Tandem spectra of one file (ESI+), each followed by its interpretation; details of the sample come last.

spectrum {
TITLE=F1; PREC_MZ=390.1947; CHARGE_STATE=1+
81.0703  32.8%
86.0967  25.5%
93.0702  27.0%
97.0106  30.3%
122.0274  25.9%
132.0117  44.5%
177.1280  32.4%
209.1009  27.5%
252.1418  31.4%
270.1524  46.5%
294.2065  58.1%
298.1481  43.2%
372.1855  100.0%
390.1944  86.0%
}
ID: Best ion formula, uncertain: C18H32NO6S+. (p = 0.66). Eluted at 209 s.
Fragment ions: 390.1944: precursor; 372.1855: C18H30NO5S+ loss of H2O; 298.1481: C15H24NO3S+ loss of C3H8O3; 294.2065: C17H28NO3+ loss of CH4O3S; 270.1524: C14H24NO2S+; 252.1418: C14H22NOS+; 177.1280: C12H17O+; 132.0117: C4H6NO2S+; 122.0274: C3H8NO2S+; 97.0106: C5H5S+; 93.0702: C7H9+; 86.0967: C5H12N+; 81.0703: C6H9+

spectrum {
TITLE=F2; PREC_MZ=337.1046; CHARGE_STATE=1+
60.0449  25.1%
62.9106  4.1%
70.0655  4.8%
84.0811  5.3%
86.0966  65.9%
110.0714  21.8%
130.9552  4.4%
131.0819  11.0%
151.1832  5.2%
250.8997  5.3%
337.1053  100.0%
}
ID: Low-mass fragments fit 131.0819 C5H11N2O2+, 110.0714 C5H8N3+, 86.0966 C5H12N+, 84.0811 C5H10N+, 70.0655 C4H8N+, 60.0449 C2H6NO+. Formula candidates: C16H13N6O3+ (score 0.37, explains 75%). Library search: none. Eluted at 211 s.

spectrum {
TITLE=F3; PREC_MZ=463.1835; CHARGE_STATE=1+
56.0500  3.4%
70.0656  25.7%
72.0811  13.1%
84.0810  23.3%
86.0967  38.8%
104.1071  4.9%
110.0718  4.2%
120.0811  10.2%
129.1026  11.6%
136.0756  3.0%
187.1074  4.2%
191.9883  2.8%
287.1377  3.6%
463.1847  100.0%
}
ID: [M+Na]+ of C24H28N2O6; best candidate, uncertain: Diferuloyl putrescine, COc1cc(C=CC(=O)NCCCCNC(=O)C=Cc2ccc(O)c(OC)c2)ccc1O. Class: Cinnamic acids and derivatives. (p = 0.65). Eluted at 211 s.
Fragment ions: 463.1847: precursor; 287.1377: C14H20N2NaO3+; 187.1074: C8H15N2O3+; 136.0756: C8H10NO+; 129.1026: C6H13N2O+; 120.0811: C8H10N+; 104.1071: C5H14NO+; 86.0967: C5H12N+; 84.0810: C5H10N+; 72.0811: C4H10N+; 70.0656: C4H8N+; 56.0500: C3H6N+
Candidates for C24H28N2O6 [M+Na]+, with the chance of each: Diferuloyl putrescine, COc1cc(C=CC(=O)NCCCCNC(=O)C=Cc2ccc(O)c(OC)c2)ccc1O (0.65); COc1ccc(C=CC(=O)NCCCCNC(=O)C=Cc2ccc(OC)c(O)c2)cc1O (0.05); something else (0.30)

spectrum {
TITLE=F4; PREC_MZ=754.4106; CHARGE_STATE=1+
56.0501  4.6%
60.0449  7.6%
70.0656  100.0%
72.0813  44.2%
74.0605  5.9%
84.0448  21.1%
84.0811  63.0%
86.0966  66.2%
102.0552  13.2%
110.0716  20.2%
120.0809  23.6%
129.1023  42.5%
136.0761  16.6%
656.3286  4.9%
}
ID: Ion C36H57N7NaO9+, likely [M+Na]+ of C36H57N7O9; structure open. Another ion of the same compound would help confirm this. (p = 0.81). Eluted at 212 s.
Fragment ions: 136.0761: C8H10NO+; 129.1023: C6H13N2O+; 120.0809: C8H10N+; 110.0716: C5H8N3+; 102.0552: C4H8NO2+; 86.0966: C5H12N+; 84.0811: C5H10N+; 84.0448: C4H6NO+; 74.0605: C3H8NO+; 72.0813: C4H10N+; 70.0656: C4H8N+; 60.0449: C2H6NO+; 56.0501: C3H6N+

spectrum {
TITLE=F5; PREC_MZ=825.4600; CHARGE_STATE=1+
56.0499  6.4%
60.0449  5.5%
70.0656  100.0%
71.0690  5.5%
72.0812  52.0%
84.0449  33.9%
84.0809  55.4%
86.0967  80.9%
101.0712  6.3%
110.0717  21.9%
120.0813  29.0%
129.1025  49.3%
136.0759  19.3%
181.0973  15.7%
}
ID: Low-mass fragments fit 136.0759 C8H10NO+, 129.1025 C6H13N2O+, 120.0813 C8H10N+, 110.0717 C5H8N3+, 101.0712 C4H9N2O+, 86.0967 C5H12N+, 84.0809 C5H10N+, 84.0449 C4H6NO+, 72.0812 C4H10N+, 70.0656 C4H8N+, 60.0449 C2H6NO+, 56.0499 C3H6N+. No formula scored well. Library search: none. Eluted at 219 s.

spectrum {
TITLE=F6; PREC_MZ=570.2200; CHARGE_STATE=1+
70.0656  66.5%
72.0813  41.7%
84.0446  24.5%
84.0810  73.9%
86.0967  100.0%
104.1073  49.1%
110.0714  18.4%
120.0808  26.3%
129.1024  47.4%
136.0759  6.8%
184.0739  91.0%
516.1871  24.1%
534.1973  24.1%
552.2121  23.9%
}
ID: Mass differences fit 3 H2O to 516.1871. Low-mass fragments fit 136.0759 C8H10NO+, 129.1024 C6H13N2O+, 120.0808 C8H10N+, 110.0714 C5H8N3+, 104.1073 C5H14NO+, 86.0967 C5H12N+, 84.0810 C5H10N+, 84.0446 C4H6NO+, 72.0813 C4H10N+, 70.0656 C4H8N+. Formula candidates: C27H32N5O9+ (score 0.18, explains 96%). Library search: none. Eluted at 224 s.

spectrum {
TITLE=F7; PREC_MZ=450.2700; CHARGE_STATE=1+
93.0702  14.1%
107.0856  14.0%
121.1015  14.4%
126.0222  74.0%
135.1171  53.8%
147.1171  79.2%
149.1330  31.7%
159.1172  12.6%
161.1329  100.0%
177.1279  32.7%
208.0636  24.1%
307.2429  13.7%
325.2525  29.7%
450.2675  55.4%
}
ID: Tentatively CC(CC(=O)NCCS(=O)(=O)O)C1CCC2C3C(O)CC4CC(O)CCC4(C)C3CCC12C or a related isomer (C25H43NO6S, [M+H-2H2O]+). Class: Steroids and steroid derivatives. (p = 0.68). Eluted at 229 s.
Fragment ions: 450.2675: precursor; 325.2525: C23H33O+; 307.2429: C23H31+; 208.0636: C7H14NO4S+; 177.1279: C12H17O+; 161.1329: C12H17+; 159.1172: C12H15+; 149.1330: C11H17+; 147.1171: C11H15+; 135.1171: C10H15+; 126.0222: C2H8NO3S+; 121.1015: C9H13+; 107.0856: C8H11+; 93.0702: C7H9+

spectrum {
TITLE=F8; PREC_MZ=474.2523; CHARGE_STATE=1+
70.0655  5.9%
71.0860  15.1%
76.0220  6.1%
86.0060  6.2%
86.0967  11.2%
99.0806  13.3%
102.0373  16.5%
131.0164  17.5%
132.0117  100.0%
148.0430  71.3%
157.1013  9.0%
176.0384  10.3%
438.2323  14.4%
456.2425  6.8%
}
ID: Ion C23H40NO7S+, likely [M+H]+ of C23H39NO7S; structure open. Class: Carboxylic acids and derivatives. (p = 0.85). Eluted at 229 s.
Fragment ions: 456.2425: C23H38NO6S+ loss of H2O; 438.2323: C23H36NO5S+ loss of 2 H2O; 176.0384: C6H10NO3S+; 157.1013: C12H13+; 148.0430: C5H10NO2S+; 132.0117: C4H6NO2S+; 131.0164: C5H7O2S+; 102.0373: C4H8NS+; 99.0806: C6H11O+; 86.0967: C5H12N+; 86.0060: C3H4NS+; 76.0220: C2H6NS+; 71.0860: C5H11+; 70.0655: C4H8N+

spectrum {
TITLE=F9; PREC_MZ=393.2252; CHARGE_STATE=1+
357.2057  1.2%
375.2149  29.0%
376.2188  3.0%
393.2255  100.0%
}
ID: [M+Na]+ of C20H34O6; best candidate, uncertain: 6-keto-PGF1a, CCCCCC(O)C=CC1C(O)CC(O)C1CC(=O)CCCCC(=O)O. Class: Fatty Acyls. (p = 0.65). Eluted at 232 s.
Fragment ions: 393.2255: precursor; 375.2149: C20H32NaO5+ loss of H2O
Candidates for C20H34O6 [M+Na]+, with the chance of each: 6-keto-PGF1a, CCCCCC(O)C=CC1C(O)CC(O)C1CC(=O)CCCCC(=O)O (0.65); TXB2, CCCCCC(O)C=CC1OC(O)CC(O)C1CC=CCCCC(=O)O (0.12); 19R-Hydroxy-PGE1, CC(O)CCCC(O)C=CC1C(O)CC(=O)C1CCCCCCC(=O)O (0.06); something else (0.17)

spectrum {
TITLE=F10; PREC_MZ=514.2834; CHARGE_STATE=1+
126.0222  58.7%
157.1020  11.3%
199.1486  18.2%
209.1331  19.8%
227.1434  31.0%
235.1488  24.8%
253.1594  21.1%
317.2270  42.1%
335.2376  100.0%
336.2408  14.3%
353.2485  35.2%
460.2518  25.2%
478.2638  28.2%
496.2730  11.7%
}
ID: [M+H]+ of C26H43NO7S; best candidate, uncertain: 7-oxo-taurodeoxycholate, CC(CCC(=O)NCCS(=O)(=O)O)C1CCC2C3C(=O)CC4CC(O)CCC4(C)C3CC(O)C12C. Class: Steroids and steroid derivatives. (p = 0.55). Eluted at 232 s.
Fragment ions: 496.2730: C26H42NO6S+ loss of H2O; 478.2638: C26H40NO5S+ loss of 2 H2O; 460.2518: C26H38NO4S+ loss of 3 H2O; 353.2485: C24H33O2+; 335.2376: C24H31O+; 317.2270: C24H29+; 253.1594: C18H21O+; 235.1488: C18H19+; 227.1434: C16H19O+; 209.1331: C16H17+; 199.1486: C15H19+; 157.1020: C12H13+; 126.0222: C2H8NO3S+
Candidates for C26H43NO7S [M+H]+, with the chance of each: 7-oxo-taurodeoxycholate, CC(CCC(=O)NCCS(=O)(=O)O)C1CCC2C3C(=O)CC4CC(O)CCC4(C)C3CC(O)C12C (0.55); something else (0.45)

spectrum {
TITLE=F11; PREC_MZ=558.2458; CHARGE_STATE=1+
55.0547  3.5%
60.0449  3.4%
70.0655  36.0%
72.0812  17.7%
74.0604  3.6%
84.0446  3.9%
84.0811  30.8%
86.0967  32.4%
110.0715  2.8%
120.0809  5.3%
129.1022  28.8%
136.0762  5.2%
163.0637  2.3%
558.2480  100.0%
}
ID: Low-mass fragments fit 136.0762 C8H10NO+, 129.1022 C6H13N2O+, 120.0809 C8H10N+, 110.0715 C5H8N3+, 86.0967 C5H12N+, 84.0811 C5H10N+, 84.0446 C4H6NO+, 74.0604 C3H8NO+, 72.0812 C4H10N+, 70.0655 C4H8N+, 60.0449 C2H6NO+, 55.0547 C4H7+. Formula candidates: C28H36N3O9+ (score 0.09, explains 86%). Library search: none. Eluted at 233 s.

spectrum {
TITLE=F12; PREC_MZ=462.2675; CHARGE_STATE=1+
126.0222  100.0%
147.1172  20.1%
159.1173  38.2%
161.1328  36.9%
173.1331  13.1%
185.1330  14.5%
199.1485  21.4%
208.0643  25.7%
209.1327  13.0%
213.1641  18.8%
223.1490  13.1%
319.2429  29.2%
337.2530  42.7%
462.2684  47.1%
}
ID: Best ion formula, uncertain: C26H40NO4S+. (p = 0.64). Eluted at 236 s.
Fragment ions: 462.2684: precursor; 337.2530: C24H33O+; 319.2429: C24H31+; 223.1490: C17H19+; 213.1641: C16H21+; 209.1327: C16H17+; 208.0643: C7H14NO4S+; 199.1485: C15H19+; 185.1330: C14H17+; 173.1331: C13H17+; 161.1328: C12H17+; 159.1173: C12H15+; 147.1172: C11H15+; 126.0222: C2H8NO3S+

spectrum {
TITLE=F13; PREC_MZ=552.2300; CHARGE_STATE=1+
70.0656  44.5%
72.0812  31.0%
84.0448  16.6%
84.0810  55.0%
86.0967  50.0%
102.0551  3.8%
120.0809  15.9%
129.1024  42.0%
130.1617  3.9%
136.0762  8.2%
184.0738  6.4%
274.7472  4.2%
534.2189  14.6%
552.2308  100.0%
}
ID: Mass differences fit H2O to 534.2189. Low-mass fragments fit 136.0762 C8H10NO+, 129.1024 C6H13N2O+, 120.0809 C8H10N+, 102.0551 C4H8NO2+, 86.0967 C5H12N+, 84.0810 C5H10N+, 84.0448 C4H6NO+, 72.0812 C4H10N+, 70.0656 C4H8N+. Formula candidates: C24H34N5O10+ (score 0.25, explains 80%). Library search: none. Eluted at 238 s.

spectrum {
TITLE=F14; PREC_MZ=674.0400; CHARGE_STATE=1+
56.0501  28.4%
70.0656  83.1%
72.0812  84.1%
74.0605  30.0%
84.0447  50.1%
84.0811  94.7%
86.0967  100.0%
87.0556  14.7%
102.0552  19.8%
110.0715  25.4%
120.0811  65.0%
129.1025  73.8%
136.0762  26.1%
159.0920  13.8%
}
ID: Low-mass fragments fit 159.0920 C10H11N2+, 136.0762 C8H10NO+, 129.1025 C6H13N2O+, 120.0811 C8H10N+, 110.0715 C5H8N3+, 102.0552 C4H8NO2+, 87.0556 C3H7N2O+, 86.0967 C5H12N+, 84.0811 C5H10N+, 84.0447 C4H6NO+, 74.0605 C3H8NO+, 72.0812 C4H10N+, 70.0656 C4H8N+, 56.0501 C3H6N+. No formula scored well. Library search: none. Eluted at 245 s.

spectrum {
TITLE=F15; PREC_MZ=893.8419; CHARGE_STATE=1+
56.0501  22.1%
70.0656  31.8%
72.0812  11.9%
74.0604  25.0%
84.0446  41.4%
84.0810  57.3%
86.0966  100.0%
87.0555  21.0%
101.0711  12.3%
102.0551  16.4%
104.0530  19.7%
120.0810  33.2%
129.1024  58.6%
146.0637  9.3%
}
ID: Low-mass fragments fit 129.1024 C6H13N2O+, 120.0810 C8H10N+, 102.0551 C4H8NO2+, 101.0711 C4H9N2O+, 87.0555 C3H7N2O+, 86.0966 C5H12N+, 84.0810 C5H10N+, 84.0446 C4H6NO+, 74.0604 C3H8NO+, 72.0812 C4H10N+, 70.0656 C4H8N+, 56.0501 C3H6N+. No formula scored well. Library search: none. Eluted at 246 s.

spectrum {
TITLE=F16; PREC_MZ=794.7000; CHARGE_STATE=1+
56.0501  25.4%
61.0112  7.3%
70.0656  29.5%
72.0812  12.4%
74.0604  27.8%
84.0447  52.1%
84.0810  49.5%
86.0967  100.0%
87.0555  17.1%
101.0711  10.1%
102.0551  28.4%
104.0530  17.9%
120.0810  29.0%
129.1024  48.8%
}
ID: Low-mass fragments fit 129.1024 C6H13N2O+, 120.0810 C8H10N+, 102.0551 C4H8NO2+, 101.0711 C4H9N2O+, 87.0555 C3H7N2O+, 86.0967 C5H12N+, 84.0810 C5H10N+, 84.0447 C4H6NO+, 74.0604 C3H8NO+, 72.0812 C4H10N+, 70.0656 C4H8N+, 56.0501 C3H6N+. No formula scored well. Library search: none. Eluted at 246 s.

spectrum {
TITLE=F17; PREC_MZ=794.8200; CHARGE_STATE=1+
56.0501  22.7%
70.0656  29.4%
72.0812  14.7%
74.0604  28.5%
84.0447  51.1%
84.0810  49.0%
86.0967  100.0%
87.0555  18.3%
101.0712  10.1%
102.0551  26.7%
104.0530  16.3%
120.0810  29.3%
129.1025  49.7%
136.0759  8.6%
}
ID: Low-mass fragments fit 136.0759 C8H10NO+, 129.1025 C6H13N2O+, 120.0810 C8H10N+, 102.0551 C4H8NO2+, 101.0712 C4H9N2O+, 87.0555 C3H7N2O+, 86.0967 C5H12N+, 84.0810 C5H10N+, 84.0447 C4H6NO+, 74.0604 C3H8NO+, 72.0812 C4H10N+, 70.0656 C4H8N+, 56.0501 C3H6N+. No formula scored well. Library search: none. Eluted at 248 s.

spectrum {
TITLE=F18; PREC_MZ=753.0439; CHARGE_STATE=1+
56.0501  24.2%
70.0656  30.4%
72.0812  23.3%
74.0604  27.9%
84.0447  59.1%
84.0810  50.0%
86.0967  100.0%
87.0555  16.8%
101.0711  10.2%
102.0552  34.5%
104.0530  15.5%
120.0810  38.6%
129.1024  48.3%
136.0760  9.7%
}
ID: Low-mass fragments fit 136.0760 C8H10NO+, 129.1024 C6H13N2O+, 120.0810 C8H10N+, 102.0552 C4H8NO2+, 101.0711 C4H9N2O+, 87.0555 C3H7N2O+, 86.0967 C5H12N+, 84.0810 C5H10N+, 84.0447 C4H6NO+, 74.0604 C3H8NO+, 72.0812 C4H10N+, 70.0656 C4H8N+, 56.0501 C3H6N+. No formula scored well. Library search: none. Eluted at 248 s.

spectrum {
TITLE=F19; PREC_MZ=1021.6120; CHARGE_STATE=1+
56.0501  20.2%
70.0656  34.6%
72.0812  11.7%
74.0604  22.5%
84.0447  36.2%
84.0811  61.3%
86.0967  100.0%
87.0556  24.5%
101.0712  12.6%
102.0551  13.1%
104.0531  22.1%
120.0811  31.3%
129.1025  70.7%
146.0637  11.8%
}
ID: Low-mass fragments fit 129.1025 C6H13N2O+, 120.0811 C8H10N+, 102.0551 C4H8NO2+, 101.0712 C4H9N2O+, 87.0556 C3H7N2O+, 86.0967 C5H12N+, 84.0811 C5H10N+, 84.0447 C4H6NO+, 74.0604 C3H8NO+, 72.0812 C4H10N+, 70.0656 C4H8N+, 56.0501 C3H6N+. No formula scored well. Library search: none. Eluted at 249 s.

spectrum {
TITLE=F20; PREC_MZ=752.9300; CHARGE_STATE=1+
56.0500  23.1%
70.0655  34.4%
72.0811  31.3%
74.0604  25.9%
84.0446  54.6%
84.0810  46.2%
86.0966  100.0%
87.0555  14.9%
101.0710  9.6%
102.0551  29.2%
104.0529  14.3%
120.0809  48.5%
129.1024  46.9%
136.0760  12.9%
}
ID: Low-mass fragments fit 136.0760 C8H10NO+, 129.1024 C6H13N2O+, 120.0809 C8H10N+, 102.0551 C4H8NO2+, 101.0710 C4H9N2O+, 87.0555 C3H7N2O+, 86.0966 C5H12N+, 84.0810 C5H10N+, 84.0446 C4H6NO+, 74.0604 C3H8NO+, 72.0811 C4H10N+, 70.0655 C4H8N+, 56.0500 C3H6N+. No formula scored well. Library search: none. Eluted at 250 s.

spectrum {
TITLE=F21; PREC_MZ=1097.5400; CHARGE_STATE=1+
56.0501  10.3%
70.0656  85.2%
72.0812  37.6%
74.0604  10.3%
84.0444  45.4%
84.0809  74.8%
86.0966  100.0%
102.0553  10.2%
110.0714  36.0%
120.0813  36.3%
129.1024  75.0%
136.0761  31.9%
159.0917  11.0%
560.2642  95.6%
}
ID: Low-mass fragments fit 159.0917 C10H11N2+, 136.0761 C8H10NO+, 129.1024 C6H13N2O+, 120.0813 C8H10N+, 110.0714 C5H8N3+, 102.0553 C4H8NO2+, 86.0966 C5H12N+, 84.0809 C5H10N+, 84.0444 C4H6NO+, 74.0604 C3H8NO+, 72.0812 C4H10N+, 70.0656 C4H8N+, 56.0501 C3H6N+. No formula scored well. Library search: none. Eluted at 252 s.

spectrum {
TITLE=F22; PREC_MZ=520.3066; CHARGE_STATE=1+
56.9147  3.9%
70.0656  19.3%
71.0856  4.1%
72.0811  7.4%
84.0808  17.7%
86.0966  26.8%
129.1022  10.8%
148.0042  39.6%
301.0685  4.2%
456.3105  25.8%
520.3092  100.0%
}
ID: Best ion formula, uncertain: C27H47NNaO5S+. (p = 0.61). Eluted at 261 s.
Fragment ions: 520.3092: precursor; 456.3105: C26H43NNaO4+ loss of CH4OS; 148.0042: C2H7NNaO3S+; 86.0966: C5H12N+; 84.0808: C5H10N+; 72.0811: C4H10N+; 71.0856: C5H11+; 70.0656: C4H8N+
Candidates for C27H47NO5S [M+Na]+, with the chance of each: O=C(CCCCCCCCCCCCCCCCCCc1ccc(O)cc1)NCCS(=O)(=O)O (in silico) (0.11); CC(CCC(=O)NCCS(=O)(=O)O)C1CCC2C1(C)CCC1C3(C)CCCCC3CC(O)C12C (0.03); CC1CCC2(C)C(C1)CC(O)C1C2CCC2(C)C(C(C)CCC(=O)NCCS(=O)(=O)O)CCC12 (0.03); something else (0.83)

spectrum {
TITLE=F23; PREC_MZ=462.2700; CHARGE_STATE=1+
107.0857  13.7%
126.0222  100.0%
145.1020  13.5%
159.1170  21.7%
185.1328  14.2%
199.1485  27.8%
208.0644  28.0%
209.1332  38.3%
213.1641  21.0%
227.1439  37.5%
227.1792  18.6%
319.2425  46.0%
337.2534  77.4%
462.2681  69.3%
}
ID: Best ion formula, uncertain: C26H40NO4S+. (p = 0.64). Eluted at 266 s.
Fragment ions: 462.2681: precursor; 337.2534: C24H33O+; 319.2425: C24H31+; 227.1792: C17H23+; 227.1439: C16H19O+; 213.1641: C16H21+; 209.1332: C16H17+; 208.0644: C7H14NO4S+; 199.1485: C15H19+; 185.1328: C14H17+; 159.1170: C12H15+; 145.1020: C11H13+; 126.0222: C2H8NO3S+; 107.0857: C8H11+

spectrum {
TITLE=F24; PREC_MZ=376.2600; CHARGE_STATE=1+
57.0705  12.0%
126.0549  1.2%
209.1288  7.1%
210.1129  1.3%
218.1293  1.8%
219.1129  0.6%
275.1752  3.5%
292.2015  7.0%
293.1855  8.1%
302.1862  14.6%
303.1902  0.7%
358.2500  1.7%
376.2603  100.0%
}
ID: Likely CC(C)(C)C(=O)Nc1cc(NC(=O)C(C)(C)C)cc(NC(=O)C(C)(C)C)c1 (C21H33N3O3, [M+H]+). Class: Benzene and substituted derivatives. (p = 0.76). Eluted at 319 s.
Fragment ions: 376.2603: precursor; 358.2500: C21H32N3O2+ loss of H2O; 302.1862: C17H24N3O2+ loss of C4H10O; 293.1855: C16H25N2O3+ loss of C5H9N; 292.2015: C16H26N3O2+ (*Nc1cc(NC(=O)C(C)(C)C)cc(NC(=O)C(C)(C)C)c1); 275.1752: C16H23N2O2+ (*c1cc(NC(=O)C(C)(C)C)cc(NC(=O)C(C)(C)C)c1); 218.1293: C12H16N3O+; 210.1129: C11H16NO3+; 209.1288: C11H17N2O2+; 126.0549: C6H8NO2+; 57.0705: C4H9+ (*C(C)(C)C)
Candidates for C21H33N3O3 [M+H]+, with the chance of each: CC(C)(C)C(=O)Nc1cc(NC(=O)C(C)(C)C)cc(NC(=O)C(C)(C)C)c1 (0.76); something else (0.24)

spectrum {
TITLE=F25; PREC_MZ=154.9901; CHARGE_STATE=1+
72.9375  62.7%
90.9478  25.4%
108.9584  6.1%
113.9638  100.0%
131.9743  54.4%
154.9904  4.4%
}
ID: Reads as inorganic or metal-containing ion. (p = 0.80). Eluted at 320 s.

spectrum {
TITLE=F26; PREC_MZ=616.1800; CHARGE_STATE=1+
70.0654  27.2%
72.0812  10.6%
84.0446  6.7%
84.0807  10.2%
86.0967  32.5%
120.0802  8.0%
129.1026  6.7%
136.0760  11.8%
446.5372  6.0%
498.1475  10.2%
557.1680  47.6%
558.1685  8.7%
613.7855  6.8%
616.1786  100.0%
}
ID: Low-mass fragments fit 136.0760 C8H10NO+, 129.1026 C6H13N2O+, 86.0967 C5H12N+, 84.0807 C5H10N+, 84.0446 C4H6NO+, 72.0812 C4H10N+, 70.0654 C4H8N+. No formula scored well. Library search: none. Eluted at 322 s.

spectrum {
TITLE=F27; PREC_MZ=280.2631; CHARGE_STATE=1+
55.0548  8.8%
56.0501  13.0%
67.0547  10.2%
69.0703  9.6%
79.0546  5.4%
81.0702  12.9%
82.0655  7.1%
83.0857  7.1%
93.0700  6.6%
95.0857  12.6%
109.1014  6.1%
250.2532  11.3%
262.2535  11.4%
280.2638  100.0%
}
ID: Tentatively the lipid SPB 18:2;O2 (C18H35NO2, [M+H-H2O]+). (p = 0.67). Eluted at 324 s.
Fragment ions: 280.2638: precursor; 262.2535: C18H32N+ loss of H2O; 250.2532: C17H32N+ loss of CH2O; 109.1014: C8H13+; 95.0857: C7H11+; 93.0700: C7H9+; 83.0857: C6H11+; 82.0655: C5H8N+; 81.0702: C6H9+; 79.0546: C6H7+; 69.0703: C5H9+; 67.0547: C5H7+; 56.0501: C3H6N+; 55.0548: C4H7+

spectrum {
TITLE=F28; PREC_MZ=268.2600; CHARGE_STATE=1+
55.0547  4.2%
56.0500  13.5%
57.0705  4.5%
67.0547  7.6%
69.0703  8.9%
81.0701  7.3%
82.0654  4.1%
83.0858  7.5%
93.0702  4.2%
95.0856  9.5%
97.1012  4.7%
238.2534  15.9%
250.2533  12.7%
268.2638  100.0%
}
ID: Low-mass fragments fit 67.0547 C5H7+, 57.0705 C4H9+, 56.0500 C3H6N+, 55.0547 C4H7+. No formula scored well. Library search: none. Eluted at 329 s.

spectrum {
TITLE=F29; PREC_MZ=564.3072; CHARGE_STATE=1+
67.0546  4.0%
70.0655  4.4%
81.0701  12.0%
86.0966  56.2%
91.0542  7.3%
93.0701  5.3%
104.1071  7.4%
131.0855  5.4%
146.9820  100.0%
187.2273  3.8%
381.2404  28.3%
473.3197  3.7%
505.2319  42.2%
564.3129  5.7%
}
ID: Probably LPC 20:5, C28H48NO7P, as [M+Na]+. A better scan would help confirm this. (p = 0.75). Eluted at 340 s.
Fragment ions: 564.3129: precursor; 505.2319: C25H39NaO7P+ loss of C3H9N; 146.9820: C2H5NaO4P+; 131.0855: C10H11+; 104.1071: C5H14NO+; 93.0701: C7H9+; 91.0542: C7H7+; 86.0966: C5H12N+; 81.0701: C6H9+; 70.0655: C4H8N+; 67.0546: C5H7+

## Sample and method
Sample origin: Mus musculus
Acquired on: Q Exactive
Run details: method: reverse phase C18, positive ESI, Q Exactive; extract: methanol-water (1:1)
Project: ABX 3D Mouse Plates 1-16
Accession: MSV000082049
